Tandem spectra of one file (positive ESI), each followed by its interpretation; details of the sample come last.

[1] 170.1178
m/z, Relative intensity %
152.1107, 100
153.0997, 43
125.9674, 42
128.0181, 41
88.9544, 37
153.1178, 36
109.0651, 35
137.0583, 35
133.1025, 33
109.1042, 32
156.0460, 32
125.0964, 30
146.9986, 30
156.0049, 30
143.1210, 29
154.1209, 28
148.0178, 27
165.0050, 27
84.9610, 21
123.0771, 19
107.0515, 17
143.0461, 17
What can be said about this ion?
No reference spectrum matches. No formula scored well. Precursor loses CH3NO to 125.0964. Low-mass fragments fit 125.0964 C8H13O+, 109.0651 C7H9O+. Retention time: 2.8 min.

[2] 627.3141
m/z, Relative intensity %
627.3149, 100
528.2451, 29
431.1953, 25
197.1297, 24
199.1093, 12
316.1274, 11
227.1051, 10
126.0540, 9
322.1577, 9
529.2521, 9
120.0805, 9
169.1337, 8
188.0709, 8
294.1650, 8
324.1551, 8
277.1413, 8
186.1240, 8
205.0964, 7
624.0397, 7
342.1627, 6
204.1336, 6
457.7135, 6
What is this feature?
Ion C31H43N6O8+, likely [M+H]+ of C31H42N6O8; structure open. Class: Polypeptides. This scan alone may not settle the call. Retention time: 2.8 min.
Candidates for C31H42N6O8 [M+H]+, with the chance of each: CC(C)C(N)C(=O)N1CCCC1C(=O)N1CCCC1C(=O)NC(CCC(=O)O)C(=O)NC(Cc1c[nH]c2ccccc12)C(=O)O (in silico) 19%; not listed 81%

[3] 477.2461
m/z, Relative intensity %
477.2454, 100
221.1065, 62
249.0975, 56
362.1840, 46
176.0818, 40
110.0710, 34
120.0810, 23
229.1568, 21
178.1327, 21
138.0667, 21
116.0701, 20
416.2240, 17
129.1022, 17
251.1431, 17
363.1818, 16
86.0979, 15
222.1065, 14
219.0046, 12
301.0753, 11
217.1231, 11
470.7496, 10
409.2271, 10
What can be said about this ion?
Fragment formulas: 249.0975 C11H13N4O3+, 221.1065 C15H13N2+, 176.0818 C9H10N3O+, 138.0667 C6H8N3O+, 120.0810 C8H10N+, 110.0710 C5H8N3+. Ion C22H33N6O6+, likely [M+H]+ of C22H32N6O6; structure open. Class: Polypeptides. Retention time: 2.8 min.
Candidates for C22H32N6O6 [M+H]+, with the chance of each: CC(C)CC(NC(=O)C(Cc1cnc[nH]1)NC(=O)C1CCC(=O)N1)C(=O)N1CCCC1C(=O)O (in silico) 14%; CCC(C)C(NC(=O)C(Cc1cnc[nH]1)NC(=O)C1CCC(=O)N1)C(=O)N1CCCC1C(=O)O (in silico) 5%; not listed 81%

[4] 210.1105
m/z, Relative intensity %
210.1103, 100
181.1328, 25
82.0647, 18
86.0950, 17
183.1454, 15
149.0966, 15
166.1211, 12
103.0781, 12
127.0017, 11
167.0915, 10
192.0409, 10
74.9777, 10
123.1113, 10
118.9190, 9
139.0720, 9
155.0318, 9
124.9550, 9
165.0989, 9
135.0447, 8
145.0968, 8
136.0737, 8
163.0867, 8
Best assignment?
Composition C9H17NNaO3+; not identified further. Another ion of the same compound would help confirm this. Retention time: 2.9 min.

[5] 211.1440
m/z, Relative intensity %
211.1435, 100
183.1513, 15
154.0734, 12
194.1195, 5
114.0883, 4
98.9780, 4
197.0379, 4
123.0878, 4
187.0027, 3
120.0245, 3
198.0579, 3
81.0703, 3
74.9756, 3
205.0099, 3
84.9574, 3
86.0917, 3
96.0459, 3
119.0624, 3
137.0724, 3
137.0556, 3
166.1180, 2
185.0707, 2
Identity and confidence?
Best ion formula, uncertain: C11H19N2O2+. Retention time: 2.9 min.

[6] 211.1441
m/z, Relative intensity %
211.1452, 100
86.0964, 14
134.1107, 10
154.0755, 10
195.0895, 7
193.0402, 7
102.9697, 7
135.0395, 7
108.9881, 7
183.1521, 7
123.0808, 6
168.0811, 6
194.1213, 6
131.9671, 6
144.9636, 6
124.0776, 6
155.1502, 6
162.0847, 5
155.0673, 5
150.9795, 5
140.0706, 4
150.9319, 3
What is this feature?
Ion C11H19N2O2+, likely [M+H]+ of C11H18N2O2; structure open. Retention time: 2.9 min.

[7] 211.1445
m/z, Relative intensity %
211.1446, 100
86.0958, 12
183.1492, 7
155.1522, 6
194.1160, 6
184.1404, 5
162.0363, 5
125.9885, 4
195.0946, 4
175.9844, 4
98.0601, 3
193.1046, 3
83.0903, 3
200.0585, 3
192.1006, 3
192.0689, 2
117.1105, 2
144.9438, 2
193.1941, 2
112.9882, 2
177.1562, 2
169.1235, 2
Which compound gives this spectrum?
Main product ions: 183.1492 C10H19N2O+, 98.0601 C5H8NO+, 86.0958 C5H12N+. Best ion formula, uncertain: C11H19N2O2+. Retention time: 2.9 min.

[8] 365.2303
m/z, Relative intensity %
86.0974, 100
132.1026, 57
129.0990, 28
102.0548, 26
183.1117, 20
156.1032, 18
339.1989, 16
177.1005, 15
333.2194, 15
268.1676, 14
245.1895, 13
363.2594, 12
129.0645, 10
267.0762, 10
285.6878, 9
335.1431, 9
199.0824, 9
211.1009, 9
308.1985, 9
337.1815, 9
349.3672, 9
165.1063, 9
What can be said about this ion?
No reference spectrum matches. No formula scored well. Low-mass fragments fit 132.1026 C6H14NO2+, 102.0548 C4H8NO2+. Retention time: 2.9 min.

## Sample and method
Source: Homo sapiens
Mass spectrometer: maXis 4G
Preparation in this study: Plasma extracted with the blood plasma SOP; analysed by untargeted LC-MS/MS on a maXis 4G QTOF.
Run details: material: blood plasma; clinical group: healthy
Project: Nobel twin study blood plasma
Keywords: blood, serum, twins, NAFLD, Cirrhosis
